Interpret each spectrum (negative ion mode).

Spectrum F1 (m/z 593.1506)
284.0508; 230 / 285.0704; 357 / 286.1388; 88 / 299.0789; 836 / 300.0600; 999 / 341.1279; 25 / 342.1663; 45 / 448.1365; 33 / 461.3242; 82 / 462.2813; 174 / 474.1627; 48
Best ion formula, uncertain: C27H29O15-. A better scan would help confirm this. RT = 46.6 min CE 35.

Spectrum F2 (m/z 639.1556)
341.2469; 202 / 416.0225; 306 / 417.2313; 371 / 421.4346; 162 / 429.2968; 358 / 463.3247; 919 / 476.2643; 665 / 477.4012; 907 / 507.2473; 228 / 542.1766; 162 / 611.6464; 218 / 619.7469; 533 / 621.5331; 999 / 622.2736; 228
Best ion formula, uncertain: C28H31O17-. A better scan would help confirm this. Some main peaks are unassigned, so the spectrum may be mixed. RT = 46.6 min CE 35.

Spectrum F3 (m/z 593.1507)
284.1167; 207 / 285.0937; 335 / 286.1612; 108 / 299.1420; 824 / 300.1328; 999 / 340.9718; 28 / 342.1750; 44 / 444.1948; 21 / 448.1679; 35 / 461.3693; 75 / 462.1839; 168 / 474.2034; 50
Best ion formula, uncertain: C27H29O15-. A better scan would help confirm this. Some main peaks are unassigned, so the spectrum may be mixed. RT = 46.6 min CE 35.

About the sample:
Listed for the study as a whole: Petroselinum crispum, blank sample
Instrument: LTQ-FT (Thermo Fisher Scientific)
Sample metadata: treatment: greenhouse grown; cultivar: Paramount; tissue: shoot; organism: Petroselinum crispum
Dataset: LC-MS analysis of parsley
